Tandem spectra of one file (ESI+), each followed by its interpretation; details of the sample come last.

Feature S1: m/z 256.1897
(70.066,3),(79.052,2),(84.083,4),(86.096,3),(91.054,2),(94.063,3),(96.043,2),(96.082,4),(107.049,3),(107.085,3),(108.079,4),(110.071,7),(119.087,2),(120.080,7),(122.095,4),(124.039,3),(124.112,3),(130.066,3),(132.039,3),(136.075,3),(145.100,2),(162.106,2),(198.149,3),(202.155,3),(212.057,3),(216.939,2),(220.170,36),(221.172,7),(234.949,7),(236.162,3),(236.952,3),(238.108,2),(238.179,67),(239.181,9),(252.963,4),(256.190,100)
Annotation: Ion C14H26NO3+, likely [M+H]+ of C14H25NO3; structure open. A better scan would help confirm this. RT 184 s.
Annotated peaks: 86.096: C5H12N+; 107.085: C8H11+; 120.080: C8H10N+; 122.095: C8H12N+; 124.039: C6H6NO2+; 198.149: C11H20NO2+ (C3H6O lost); 238.179: C14H24NO2+ (H2O lost); 256.190: precursor

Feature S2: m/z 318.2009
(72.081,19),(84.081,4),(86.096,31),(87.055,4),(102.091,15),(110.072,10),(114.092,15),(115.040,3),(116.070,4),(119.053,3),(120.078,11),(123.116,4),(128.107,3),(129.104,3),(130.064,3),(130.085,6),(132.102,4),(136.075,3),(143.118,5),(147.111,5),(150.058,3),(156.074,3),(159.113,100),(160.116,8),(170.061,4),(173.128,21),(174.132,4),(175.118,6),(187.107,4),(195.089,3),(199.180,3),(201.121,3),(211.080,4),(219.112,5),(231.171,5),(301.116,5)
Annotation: [M+H]+ of C14H27N3O5; a weak lead is Ser-Val-Leu, CC(C)CC(NC(=O)C(NC(=O)C(N)CO)C(C)C)C(=O)O or something close to it. RT 184 s.
Ranked candidates for C14H27N3O5 [M+H]+: Ser-Val-Ile, CCC(C)C(NC(=O)C(NC(=O)C(N)CO)C(C)C)C(=O)O, p=20%; Ser-Val-Leu, CC(C)CC(NC(=O)C(NC(=O)C(N)CO)C(C)C)C(=O)O, p=15%; Ser-Leu-Val, CC(C)CC(NC(=O)C(N)CO)C(=O)NC(C(=O)O)C(C)C, p=7%; something else, p=58%
Annotated peaks: 72.081: C4H10N+; 86.096: C5H12N+; 102.091: C5H12NO+; 114.092: C6H12NO+; 130.085: C6H12NO2+; 132.102: C6H14NO2+; 143.118: C7H15N2O+; 159.113: C7H15N2O2+; 173.128: C8H17N2O2+; 187.107: C8H15N2O3+; 219.112: C12H15N2O2+ (C2H13NO3 lost)

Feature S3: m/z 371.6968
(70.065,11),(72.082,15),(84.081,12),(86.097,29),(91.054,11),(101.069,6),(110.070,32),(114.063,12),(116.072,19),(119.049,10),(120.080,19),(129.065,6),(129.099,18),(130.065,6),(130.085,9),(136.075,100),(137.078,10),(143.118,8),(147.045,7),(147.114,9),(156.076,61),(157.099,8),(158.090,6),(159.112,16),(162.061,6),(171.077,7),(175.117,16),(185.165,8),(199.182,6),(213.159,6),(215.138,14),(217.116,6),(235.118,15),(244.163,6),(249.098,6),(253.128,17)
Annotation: Fragments with one fitting formula: 143.118 C7H15N2O+, 130.065 C9H8N+, 129.065 C5H9N2O2+, 120.080 C8H10N+, 110.070 C5H8N3+, 91.054 C7H7+, 86.097 C5H12N+, 84.081 C5H10N+, 70.065 C4H8N+. Often a marker: 120.080 (phenylalanine immonium), 110.070 (histidine immonium), 86.097 (leucine or isoleucine immonium); isomers are possible. RT 185 s.

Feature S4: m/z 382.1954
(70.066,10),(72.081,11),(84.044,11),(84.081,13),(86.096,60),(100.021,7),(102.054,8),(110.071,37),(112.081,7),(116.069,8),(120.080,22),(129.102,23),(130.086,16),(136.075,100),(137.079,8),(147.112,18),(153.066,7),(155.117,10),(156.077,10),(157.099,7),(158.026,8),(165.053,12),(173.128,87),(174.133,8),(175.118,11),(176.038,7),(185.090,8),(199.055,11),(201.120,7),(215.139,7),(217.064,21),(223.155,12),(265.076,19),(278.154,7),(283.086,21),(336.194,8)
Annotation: [M+H]+ of C18H27N3O6; a weak lead is Leu-Tyr-Ser, CC(C)CC(N)C(=O)NC(Cc1ccc(O)cc1)C(=O)NC(CO)C(=O)O or something close to it. RT 187 s.
Annotated peaks: 72.081: C4H10N+; 84.044: C4H6NO+; 84.081: C5H10N+; 86.096: C5H12N+; 102.054: C4H8NO2+; 110.071: C5H8N3+; 116.069: C5H10NO2+; 120.080: C8H10N+; 129.102: C6H13N2O+; 130.086: C6H12NO2+; 136.075: C8H10NO+; 147.112: C6H15N2O2+; 155.117: C8H15N2O+; 156.077: C6H10N3O2+; 165.053: C9H9O3+; 173.128: C8H17N2O2+; 185.090: C8H13N2O3+; 215.139: C10H19N2O3+; 223.155: C13H21NO2+•

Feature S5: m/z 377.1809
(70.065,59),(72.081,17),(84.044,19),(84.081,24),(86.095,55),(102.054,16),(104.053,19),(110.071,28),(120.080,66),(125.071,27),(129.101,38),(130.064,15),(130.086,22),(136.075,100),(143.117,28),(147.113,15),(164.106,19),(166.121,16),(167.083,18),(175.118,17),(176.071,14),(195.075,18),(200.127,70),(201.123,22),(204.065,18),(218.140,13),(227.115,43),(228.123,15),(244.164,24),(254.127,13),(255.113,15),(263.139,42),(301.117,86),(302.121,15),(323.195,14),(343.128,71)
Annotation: [M+H]+ of C18H24N4O5; a weak lead is Asn-Pro-Phe, NC(=O)CC(N)C(=O)N1CCCC1C(=O)NC(Cc1ccccc1)C(=O)O or something close to it. A better scan would help confirm this. RT 187 s.
Ranked candidates for C18H24N4O5 [M+H]+: Asn-Pro-Phe, NC(=O)CC(N)C(=O)N1CCCC1C(=O)NC(Cc1ccccc1)C(=O)O, p=62%; something else, p=38%
Annotated peaks: 70.065: C4H8N+; 72.081: C4H10N+; 84.044: C4H6NO+; 84.081: C5H10N+; 86.095: C5H12N+; 102.054: C4H8NO2+; 110.071: C5H8N3+; 120.080: C8H10N+; 125.071: C6H9N2O+; 129.101: C6H13N2O+; 130.064: C9H8N+; 130.086: C6H12NO2+; 136.075: C8H10NO+; 143.117: C7H15N2O+; 164.106: C10H14NO+; 166.121: C10H16NO+; 175.118: C6H15N4O2+; 195.075: C9H11N2O3+; 200.127: C10H18NO3+; 201.123: C9H17N2O3+; 204.065: C11H10NO3+; 218.140: C13H18N2O+•; 227.115: C11H17NO4+•; 228.123: C11H18NO4+; 254.127: C15H16N3O+; 255.113: C15H15N2O2+; 263.139: C14H19N2O3+; 301.117: C16H17N2O4+ (C2H8N2O lost)

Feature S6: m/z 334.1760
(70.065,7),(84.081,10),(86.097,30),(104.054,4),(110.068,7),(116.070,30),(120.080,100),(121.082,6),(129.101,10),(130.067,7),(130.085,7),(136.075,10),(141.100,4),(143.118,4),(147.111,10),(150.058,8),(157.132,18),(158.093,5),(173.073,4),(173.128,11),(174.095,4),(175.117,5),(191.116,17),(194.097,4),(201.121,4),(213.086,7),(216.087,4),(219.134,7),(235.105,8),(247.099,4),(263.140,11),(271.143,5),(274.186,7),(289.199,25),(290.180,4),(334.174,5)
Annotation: Fragments with one fitting formula: 120.080 C8H10N+, 116.070 C5H10NO2+, 86.097 C5H12N+, 84.081 C5H10N+, 70.065 C4H8N+. Often a marker: 120.080 (phenylalanine immonium), 86.097 (leucine or isoleucine immonium); isomers are possible. Candidate ion formulas, none certain: C14H28N3O4S+ (85% of fragment height); C17H24N3O4+ (75% of fragment height). RT 188 s.

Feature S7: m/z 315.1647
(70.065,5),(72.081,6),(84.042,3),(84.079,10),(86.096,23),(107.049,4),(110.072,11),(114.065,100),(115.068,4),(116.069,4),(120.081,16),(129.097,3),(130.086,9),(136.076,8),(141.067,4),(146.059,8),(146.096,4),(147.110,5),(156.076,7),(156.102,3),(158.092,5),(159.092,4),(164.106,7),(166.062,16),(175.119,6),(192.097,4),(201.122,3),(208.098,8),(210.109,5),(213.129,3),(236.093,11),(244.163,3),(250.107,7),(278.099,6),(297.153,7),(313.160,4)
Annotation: Candidate ion formulas, none certain: C13H23N4O5+ (78% of fragment height). If right, neutral C13H22N4O5, [M+H]+. Under C13H23N4O5+: fragment formulas: 297.153 C13H21N4O4+, 175.119 C6H15N4O2+, 164.106 C10H14NO+, 158.092 C6H12N3O2+, 156.076 C6H10N3O2+, 146.096 C10H12N+, 146.059 C9H8NO+, 130.086 C6H12NO2+, 120.081 C8H10N+, 114.065 C4H8N3O+, 86.096 C5H12N+, 72.081 C4H10N+, 70.065 C4H8N+. RT 188 s.

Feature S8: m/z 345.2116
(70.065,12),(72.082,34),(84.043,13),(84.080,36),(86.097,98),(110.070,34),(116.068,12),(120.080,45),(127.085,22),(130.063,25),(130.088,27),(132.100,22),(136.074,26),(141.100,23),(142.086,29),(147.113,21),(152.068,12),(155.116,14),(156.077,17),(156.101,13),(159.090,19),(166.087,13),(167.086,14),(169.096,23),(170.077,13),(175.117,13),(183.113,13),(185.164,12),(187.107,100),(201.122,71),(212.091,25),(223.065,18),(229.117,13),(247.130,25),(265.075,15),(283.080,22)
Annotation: [M+H]+ of C15H28N4O5; a weak lead is Leu-Asn-Val, CC(C)CC(N)C(=O)NC(CC(N)=O)C(=O)NC(C(=O)O)C(C)C or something close to it. RT 189 s.
Annotated peaks: 70.065: C4H8N+; 84.043: C4H6NO+; 84.080: C5H10N+; 86.097: C5H12N+; 110.070: C5H8N3+; 120.080: C8H10N+; 136.074: C6H8N4+•; 142.086: C7H12NO2+; 152.068: C6H8N4O+•; 155.116: C8H15N2O+; 156.077: C6H10N3O2+; 156.101: C8H14NO2+; 159.090: C10H11N2+; 169.096: C8H13N2O2+; 170.077: C3H12N3O5+; 185.164: C10H21N2O+; 187.107: C8H15N2O3+; 201.122: C9H17N2O3+; 212.091: C10H14NO4+; 229.117: C10H17N2O4+; 247.130: C13H17N3O2+•

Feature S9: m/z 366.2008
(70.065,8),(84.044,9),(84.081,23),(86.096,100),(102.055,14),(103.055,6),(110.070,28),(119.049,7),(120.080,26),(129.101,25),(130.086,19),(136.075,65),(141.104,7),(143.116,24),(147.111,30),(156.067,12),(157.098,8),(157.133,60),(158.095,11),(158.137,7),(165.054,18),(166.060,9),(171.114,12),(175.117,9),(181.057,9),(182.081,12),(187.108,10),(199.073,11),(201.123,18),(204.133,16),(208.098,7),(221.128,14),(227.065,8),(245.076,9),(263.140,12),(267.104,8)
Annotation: [M+H]+ of C18H27N3O5; a weak lead is Ala-Leu-Tyr, CC(C)CC(NC(=O)C(C)N)C(=O)NC(Cc1ccc(O)cc1)C(=O)O or something close to it. RT 189 s.
Ranked candidates for C18H27N3O5 [M+H]+: Ala-Leu-Tyr, CC(C)CC(NC(=O)C(C)N)C(=O)NC(Cc1ccc(O)cc1)C(=O)O, p=6%; Leu-Ala-Tyr, CC(C)CC(N)C(=O)NC(C)C(=O)NC(Cc1ccc(O)cc1)C(=O)O, p=6%; Ile-Ala-Tyr, CCC(C)C(N)C(=O)NC(C)C(=O)NC(Cc1ccc(O)cc1)C(=O)O, p=5%; Ala-Ile-Tyr, CCC(C)C(NC(=O)C(C)N)C(=O)NC(Cc1ccc(O)cc1)C(=O)O, p=4%; something else, p=79%
Annotated peaks: 70.065: C4H8N+; 84.044: C4H6NO+; 86.096: C5H12N+; 102.055: C4H8NO2+; 110.070: C5H8N3+; 119.049: C8H7O+; 120.080: C8H10N+; 129.101: C6H13N2O+; 130.086: C6H12NO2+; 136.075: C8H10NO+; 143.116: C7H15N2O+; 147.111: C6H15N2O2+; 156.067: C10H8N2+•; 157.133: C8H17N2O+; 158.095: C11H12N+; 165.054: C9H9O3+; 182.081: C9H12NO3+; 187.108: C11H13N3+•; 199.073: C11H9N3O+•; 201.123: C9H17N2O3+; 204.133: C8H18N3O3+; 221.128: C12H17N2O2+; 227.065: C9H11N2O5+; 263.140: C17H17N3+•

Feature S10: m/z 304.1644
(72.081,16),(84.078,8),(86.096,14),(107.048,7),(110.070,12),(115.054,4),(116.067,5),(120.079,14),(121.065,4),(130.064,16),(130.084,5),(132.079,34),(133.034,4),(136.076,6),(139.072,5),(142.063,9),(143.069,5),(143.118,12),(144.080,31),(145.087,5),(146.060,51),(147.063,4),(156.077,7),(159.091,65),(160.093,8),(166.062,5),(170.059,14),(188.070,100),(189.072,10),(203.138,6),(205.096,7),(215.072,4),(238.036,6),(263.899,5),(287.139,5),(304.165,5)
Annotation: [M+H]+ of C16H21N3O3; a weak lead is Val-trp, CC(C)C(N)C(=O)NC(Cc1c[nH]c2ccccc12)C(=O)O or something close to it. Class: Carboxylic acids and derivatives. RT 191 s.
Ranked candidates for C16H21N3O3 [M+H]+: Val-trp, CC(C)C(N)C(=O)NC(Cc1c[nH]c2ccccc12)C(=O)O, p=60%; 2-(2-aminopentanoylamino)-3-(1H-indol-3-yl)propanoic acid, CCCC(N)C(=O)NC(Cc1c[nH]c2ccccc12)C(=O)O, p=7%; tryptophylvaline, CC(C)C(NC(=O)C(N)Cc1c[nH]c2ccccc12)C(=O)O, p=4%; something else, p=29%
Annotated peaks: 72.081: C4H10N+; 86.096: C5H12N+; 107.048: C7H7O+; 110.070: C5H8N3+; 115.054: C9H7+; 121.065: C8H9O+; 130.064: C9H8N+; 132.079: C9H10N+; 136.076: C8H10NO+; 143.069: C7H11O3+; 143.118: C7H15N2O+; 144.080: C10H10N+; 146.060: C9H8NO+; 156.077: C6H10N3O2+; 159.091: C10H11N2+; 170.059: C11H8NO+; 188.070: C11H10NO2+; 205.096: C11H13N2O2+ (C5H9NO lost); 287.139: C16H19N2O3+ (NH3 lost); 304.165: precursor

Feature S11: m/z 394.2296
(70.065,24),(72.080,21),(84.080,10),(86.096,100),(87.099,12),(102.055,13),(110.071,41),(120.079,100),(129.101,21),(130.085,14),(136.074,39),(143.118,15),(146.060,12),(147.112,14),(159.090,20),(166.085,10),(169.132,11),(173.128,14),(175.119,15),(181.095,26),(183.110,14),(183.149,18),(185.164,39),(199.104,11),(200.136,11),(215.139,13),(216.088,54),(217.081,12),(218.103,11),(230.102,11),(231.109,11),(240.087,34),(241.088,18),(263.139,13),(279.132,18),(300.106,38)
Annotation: [M+H]+ of C20H31N3O5; a weak lead is Leu-Val-Tyr, CC(C)CC(N)C(=O)NC(C(=O)NC(Cc1ccc(O)cc1)C(=O)O)C(C)C or something close to it. RT 191 s.
Annotated peaks: 70.065: C4H8N+; 72.080: C4H10N+; 84.080: C5H10N+; 86.096: C5H12N+; 102.055: C4H8NO2+; 110.071: C5H8N3+; 120.079: C8H10N+; 129.101: C6H13N2O+; 130.085: C6H12NO2+; 136.074: C8H10NO+; 143.118: C7H15N2O+; 146.060: C9H8NO+; 147.112: C6H15N2O2+; 159.090: C10H11N2+; 166.085: C9H12NO2+; 169.132: C9H17N2O+; 173.128: C8H17N2O2+; 181.095: C9H13N2O2+; 183.149: C10H19N2O+; 185.164: C10H21N2O+; 216.088: C12H12N2O2+•; 217.081: C8H13N2O5+; 218.103: C12H14N2O2+•; 230.102: C10H16NO5+; 263.139: C14H19N2O3+; 279.132: C14H19N2O4+

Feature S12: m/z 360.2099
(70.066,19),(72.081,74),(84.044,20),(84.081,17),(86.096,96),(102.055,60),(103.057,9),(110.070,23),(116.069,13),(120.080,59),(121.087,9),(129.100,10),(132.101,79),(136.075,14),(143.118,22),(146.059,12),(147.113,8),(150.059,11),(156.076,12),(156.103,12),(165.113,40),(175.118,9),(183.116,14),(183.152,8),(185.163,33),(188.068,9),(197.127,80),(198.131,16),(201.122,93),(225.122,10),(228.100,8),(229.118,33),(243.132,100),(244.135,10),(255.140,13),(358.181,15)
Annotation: [M+H]+ of C16H29N3O6; a weak lead is Glu-Leu-Val, CC(C)CC(NC(=O)C(N)CCC(=O)O)C(=O)NC(C(=O)O)C(C)C or something close to it. RT 193 s.
Ranked candidates for C16H29N3O6 [M+H]+: Val-Glu-Leu, CC(C)CC(NC(=O)C(CCC(=O)O)NC(=O)C(N)C(C)C)C(=O)O, p=11%; Glu-Leu-Val, CC(C)CC(NC(=O)C(N)CCC(=O)O)C(=O)NC(C(=O)O)C(C)C, p=6%; Val-Glu-Ile, CCC(C)C(NC(=O)C(CCC(=O)O)NC(=O)C(N)C(C)C)C(=O)O, p=6%; Glu-Val-Leu, CC(C)CC(NC(=O)C(NC(=O)C(N)CCC(=O)O)C(C)C)C(=O)O, p=4%; Glu-Ile-Val, CCC(C)C(NC(=O)C(N)CCC(=O)O)C(=O)NC(C(=O)O)C(C)C, p=3%; something else, p=70%
Annotated peaks: 72.081: C4H10N+; 84.044: C4H6NO+; 84.081: C5H10N+; 86.096: C5H12N+; 102.055: C4H8NO2+; 110.070: C5H8N3+; 116.069: C5H10NO2+; 120.080: C8H10N+; 132.101: C6H14NO2+; 136.075: C8H10NO+; 143.118: C7H15N2O+; 146.059: C9H8NO+; 147.113: C6H15N2O2+; 156.076: C6H10N3O2+; 183.116: C14H15+; 185.163: C10H21N2O+; 197.127: C10H17N2O2+; 201.122: C9H17N2O3+; 225.122: C11H17N2O3+; 228.100: C14H14NO2+; 229.118: C10H17N2O4+; 243.132: C11H19N2O4+

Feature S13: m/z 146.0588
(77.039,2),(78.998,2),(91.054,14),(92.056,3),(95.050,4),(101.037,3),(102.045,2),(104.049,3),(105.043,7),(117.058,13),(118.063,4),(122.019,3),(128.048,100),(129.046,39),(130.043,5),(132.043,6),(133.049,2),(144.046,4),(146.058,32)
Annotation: Best ion formula, uncertain: C9H8NO+. May be an in-source fragment. RT 195 s.
Annotated peaks: 91.054: C7H7+ (C2HNO lost); 128.048: C9H6N+ (H2O lost); 132.043: C8H6NO+ (CH2 lost); 146.058: precursor

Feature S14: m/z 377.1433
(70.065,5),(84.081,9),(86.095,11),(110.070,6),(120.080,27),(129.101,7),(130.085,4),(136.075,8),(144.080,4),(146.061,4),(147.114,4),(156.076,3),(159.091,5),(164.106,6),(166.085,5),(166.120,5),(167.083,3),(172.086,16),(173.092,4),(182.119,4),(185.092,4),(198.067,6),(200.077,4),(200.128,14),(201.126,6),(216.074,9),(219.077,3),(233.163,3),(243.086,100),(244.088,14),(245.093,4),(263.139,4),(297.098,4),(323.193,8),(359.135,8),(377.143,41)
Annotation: [M+H]+ of C17H20N4O6; best candidate, uncertain: Riboflavin, Cc1cc2nc3c(=O)[nH]c(=O)nc-3n(CC(O)C(O)C(O)CO)c2cc1C. RT 195 s.
Ranked candidates for C17H20N4O6 [M+H]+: Riboflavin, Cc1cc2nc3c(=O)[nH]c(=O)nc-3n(CC(O)C(O)C(O)CO)c2cc1C, p=69%; Cc1cc2nc(-c3nnco3)c(=O)n(CC(O)C(O)C(O)CO)c2cc1C, p=8%; Cc1cc2nc3[nH]c(=O)n(CC(O)C(O)C(O)CO)c(=O)c3nc2cc1C, p=5%; Cc1cccc2c1nc1c(=O)n(C)c(=O)nc-1n2CC(O)C(O)C(O)CO, p=3%; something else, p=15%
Annotated peaks: 70.065: C4H8N+; 84.081: C5H10N+; 86.095: C5H12N+; 120.080: C8H10N+; 129.101: C6H13N2O+; 136.075: C8H10NO+; 159.091: C10H11N2+; 164.106: C10H14NO+; 166.085: C9H12NO2+; 172.086: C10H10N3+; 201.126: C14H17O+; 359.135: C17H19N4O5+ (H2O lost); 377.143: precursor

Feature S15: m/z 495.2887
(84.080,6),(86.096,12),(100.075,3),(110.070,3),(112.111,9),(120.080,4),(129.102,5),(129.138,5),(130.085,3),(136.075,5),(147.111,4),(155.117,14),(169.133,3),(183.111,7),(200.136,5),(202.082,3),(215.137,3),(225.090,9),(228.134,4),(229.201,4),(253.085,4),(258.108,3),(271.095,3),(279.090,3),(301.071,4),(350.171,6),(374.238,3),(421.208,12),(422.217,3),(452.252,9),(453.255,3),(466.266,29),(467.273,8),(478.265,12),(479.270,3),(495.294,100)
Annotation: Fragments with one fitting formula: 169.133 C9H17N2O+, 155.117 C8H15N2O+, 136.075 C8H10NO+, 129.138 C7H17N2+, 129.102 C6H13N2O+, 120.080 C8H10N+, 112.111 C7H14N+, 86.096 C5H12N+, 84.080 C5H10N+. Often a marker: 136.075 (tyrosine immonium), 86.096 (leucine or isoleucine immonium), 84.080 (lysine or pipecolate immonium); isomers are possible. Candidate ion formulas, none certain: C23H39N6O6+ (95% of fragment height). RT 196 s.

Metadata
Organism: Mus musculus
Acquired on: maXis
Preparation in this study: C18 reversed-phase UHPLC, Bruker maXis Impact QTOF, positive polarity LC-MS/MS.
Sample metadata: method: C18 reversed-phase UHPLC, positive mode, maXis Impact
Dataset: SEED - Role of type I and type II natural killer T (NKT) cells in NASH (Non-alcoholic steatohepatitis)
